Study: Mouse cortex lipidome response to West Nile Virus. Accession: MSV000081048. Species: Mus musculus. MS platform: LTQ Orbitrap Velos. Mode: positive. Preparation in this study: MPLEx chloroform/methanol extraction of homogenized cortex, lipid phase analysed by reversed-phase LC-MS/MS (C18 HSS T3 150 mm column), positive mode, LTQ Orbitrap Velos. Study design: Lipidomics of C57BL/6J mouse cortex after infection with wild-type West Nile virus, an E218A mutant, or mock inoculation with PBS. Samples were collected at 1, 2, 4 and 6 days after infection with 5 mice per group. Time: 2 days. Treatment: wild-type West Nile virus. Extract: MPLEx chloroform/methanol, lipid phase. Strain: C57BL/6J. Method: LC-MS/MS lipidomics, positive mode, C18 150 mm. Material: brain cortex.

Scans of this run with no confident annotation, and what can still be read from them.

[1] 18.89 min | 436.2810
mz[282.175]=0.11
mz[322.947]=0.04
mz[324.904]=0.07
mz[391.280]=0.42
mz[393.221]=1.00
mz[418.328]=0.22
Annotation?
The ion is C21H43NO6P+. A better scan would help confirm this. Some main peaks are unassigned, so the spectrum may be mixed.

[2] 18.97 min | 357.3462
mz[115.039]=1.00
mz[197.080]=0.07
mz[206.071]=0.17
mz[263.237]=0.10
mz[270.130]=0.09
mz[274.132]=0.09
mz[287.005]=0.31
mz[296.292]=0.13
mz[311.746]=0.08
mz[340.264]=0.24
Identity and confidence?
Ion formula probably C21H45N2O2+. A better scan would help confirm this.

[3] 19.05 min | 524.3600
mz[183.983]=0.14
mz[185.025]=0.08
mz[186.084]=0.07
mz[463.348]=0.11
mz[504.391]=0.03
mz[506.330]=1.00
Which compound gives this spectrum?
Ion formula probably C26H53NO7P+. The selected precursor is its M+2 isotope peak.

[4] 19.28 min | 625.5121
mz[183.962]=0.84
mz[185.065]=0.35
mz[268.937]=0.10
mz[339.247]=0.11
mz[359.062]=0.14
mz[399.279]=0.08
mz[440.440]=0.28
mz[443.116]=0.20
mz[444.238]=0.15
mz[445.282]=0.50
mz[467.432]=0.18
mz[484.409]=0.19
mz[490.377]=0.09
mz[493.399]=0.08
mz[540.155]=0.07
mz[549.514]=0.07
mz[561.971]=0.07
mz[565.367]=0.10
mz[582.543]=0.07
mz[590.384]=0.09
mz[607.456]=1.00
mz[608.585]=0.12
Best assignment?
Ion formula probably C36H69N2O6+. Another ion of the same compound would help confirm this. Some main peaks are unassigned, so the spectrum may be mixed.

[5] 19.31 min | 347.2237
mz[142.159]=0.05 [C9H20N+]
mz[170.096]=0.15 [C12H12N+]
mz[206.073]=0.49 [C12H13ClN+]
mz[207.081]=0.02
mz[208.206]=0.12 [C14H26N+]
mz[264.151]=0.90 [C16H23ClN+ loss of C5H9N]
mz[295.229]=0.02
mz[330.198]=0.87 [C21H29ClN+ loss of NH3]
mz[347.225]=1.00 [precursor]
Which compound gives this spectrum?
Ion formula probably C21H32ClN2+.

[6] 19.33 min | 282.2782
mz[95.085]=0.05 [C7H11+]
mz[97.101]=0.07 [C7H13+]
mz[100.076]=0.03 [C5H10NO+]
mz[109.101]=0.04 [C8H13+]
mz[111.117]=0.05 [C8H15+]
mz[114.091]=0.06 [C6H12NO+]
mz[121.101]=0.04 [C9H13+]
mz[123.117]=0.03 [C9H15+]
mz[125.096]=0.02 [C8H13O+]
mz[128.107]=0.05 [C7H14NO+]
mz[135.117]=0.06 [C10H15+]
mz[139.111]=0.02 [C9H15O+]
mz[142.122]=0.04 [C8H16NO+]
mz[149.132]=0.05 [C11H17+]
mz[156.138]=0.03 [C9H18NO+]
mz[163.148]=0.04
mz[170.154]=0.03 [C10H20NO+]
mz[177.163]=0.03
mz[198.185]=0.02 [C12H24NO+ loss of C6H12]
mz[247.242]=0.23 [C18H31+ loss of H2O + NH3]
mz[265.252]=0.24 [C18H33O+ loss of NH3]
mz[282.279]=1.00 [precursor]
Annotation?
A weak lead: FA 18:1 amide, C18H35NO, [M+H]+.

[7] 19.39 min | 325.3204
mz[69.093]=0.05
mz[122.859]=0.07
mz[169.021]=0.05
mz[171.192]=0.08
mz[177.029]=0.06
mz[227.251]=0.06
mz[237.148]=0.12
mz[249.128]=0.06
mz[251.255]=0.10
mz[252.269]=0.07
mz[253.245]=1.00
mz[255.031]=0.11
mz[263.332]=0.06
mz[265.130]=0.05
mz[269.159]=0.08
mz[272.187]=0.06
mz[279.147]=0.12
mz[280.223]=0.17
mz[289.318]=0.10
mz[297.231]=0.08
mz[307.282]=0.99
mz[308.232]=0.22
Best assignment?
Ion formula probably C20H41N2O+. A better scan would help confirm this. Some main peaks are unassigned, so the spectrum may be mixed.

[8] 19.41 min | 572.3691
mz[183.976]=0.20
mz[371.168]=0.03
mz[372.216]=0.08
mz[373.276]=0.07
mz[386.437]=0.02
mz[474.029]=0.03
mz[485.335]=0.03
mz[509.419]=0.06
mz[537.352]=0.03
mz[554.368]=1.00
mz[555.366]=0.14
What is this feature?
The ion is C30H55NO7P+. A better scan would help confirm this. Some main peaks are unassigned, so the spectrum may be mixed.

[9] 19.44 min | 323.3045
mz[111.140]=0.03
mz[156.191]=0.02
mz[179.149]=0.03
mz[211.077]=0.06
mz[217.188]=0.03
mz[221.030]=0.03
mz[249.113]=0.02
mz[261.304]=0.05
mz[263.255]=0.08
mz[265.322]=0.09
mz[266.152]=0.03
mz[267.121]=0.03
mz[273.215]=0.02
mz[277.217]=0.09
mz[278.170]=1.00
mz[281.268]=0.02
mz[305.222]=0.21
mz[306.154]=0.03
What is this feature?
Ion formula probably C20H39N2O+. A better scan would help confirm this. Some main peaks are unassigned, so the spectrum may be mixed.

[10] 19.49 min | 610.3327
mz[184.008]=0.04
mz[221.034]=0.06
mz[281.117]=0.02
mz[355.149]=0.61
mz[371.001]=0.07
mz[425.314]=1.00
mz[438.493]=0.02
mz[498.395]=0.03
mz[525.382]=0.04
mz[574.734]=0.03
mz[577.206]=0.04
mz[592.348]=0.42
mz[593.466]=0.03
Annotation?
Reads as siloxane background ion. A better scan would help confirm this.

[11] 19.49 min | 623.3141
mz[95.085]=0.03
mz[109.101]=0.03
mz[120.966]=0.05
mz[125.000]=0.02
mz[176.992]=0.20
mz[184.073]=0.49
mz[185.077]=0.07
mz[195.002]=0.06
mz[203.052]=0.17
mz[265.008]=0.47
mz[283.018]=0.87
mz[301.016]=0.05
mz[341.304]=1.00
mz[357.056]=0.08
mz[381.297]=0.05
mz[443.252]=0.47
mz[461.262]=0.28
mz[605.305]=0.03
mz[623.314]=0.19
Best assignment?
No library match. No formula scored well. Losses from the precursor: C6H10O5 to 461.262, C6H12O6 to 443.252.

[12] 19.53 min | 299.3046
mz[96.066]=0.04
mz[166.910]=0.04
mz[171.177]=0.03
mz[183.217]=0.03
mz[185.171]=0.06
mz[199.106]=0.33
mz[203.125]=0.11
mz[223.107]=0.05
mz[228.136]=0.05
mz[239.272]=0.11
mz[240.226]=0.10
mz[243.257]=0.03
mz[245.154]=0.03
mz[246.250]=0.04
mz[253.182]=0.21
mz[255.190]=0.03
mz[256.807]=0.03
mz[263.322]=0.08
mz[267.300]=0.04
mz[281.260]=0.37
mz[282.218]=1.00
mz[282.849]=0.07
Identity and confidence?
Ion formula probably C18H39N2O+. A better scan would help confirm this. Some main peaks are unassigned, so the spectrum may be mixed.

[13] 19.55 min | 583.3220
mz[94.063]=0.03
mz[95.086]=0.10 [C7H11+]
mz[95.889]=0.03
mz[97.101]=0.09 [C7H13+]
mz[98.984]=0.14 [H4O4P+]
mz[109.029]=0.04
mz[109.101]=0.06 [C8H13+]
mz[123.116]=0.04
mz[144.049]=0.03
mz[155.010]=1.00 [C3H8O5P+]
mz[188.223]=0.03
mz[201.835]=0.03
mz[218.765]=0.03
mz[231.767]=0.03
mz[267.266]=0.06
mz[317.060]=0.04
mz[341.304]=0.64 [C21H41O3+]
mz[342.306]=0.05
mz[442.326]=0.13
mz[511.582]=0.03
Which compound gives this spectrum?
Probably LPI 18:0, C27H53O12P, as [M+H-H2O]+.

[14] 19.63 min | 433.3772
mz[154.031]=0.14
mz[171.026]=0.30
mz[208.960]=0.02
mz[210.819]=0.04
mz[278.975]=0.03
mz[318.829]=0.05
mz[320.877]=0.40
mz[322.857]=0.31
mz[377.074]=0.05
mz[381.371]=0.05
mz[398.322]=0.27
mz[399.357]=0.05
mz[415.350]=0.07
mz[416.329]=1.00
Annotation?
Ion formula probably C27H49N2O2+. A better scan would help confirm this. Some main peaks are unassigned, so the spectrum may be mixed.

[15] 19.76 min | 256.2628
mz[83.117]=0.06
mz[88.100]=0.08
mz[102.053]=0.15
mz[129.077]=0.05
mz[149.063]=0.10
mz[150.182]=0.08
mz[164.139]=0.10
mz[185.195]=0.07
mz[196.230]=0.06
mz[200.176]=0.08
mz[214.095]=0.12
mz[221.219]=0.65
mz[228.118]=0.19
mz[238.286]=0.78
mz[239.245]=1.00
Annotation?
Ion formula probably C16H34NO+. A better scan would help confirm this.
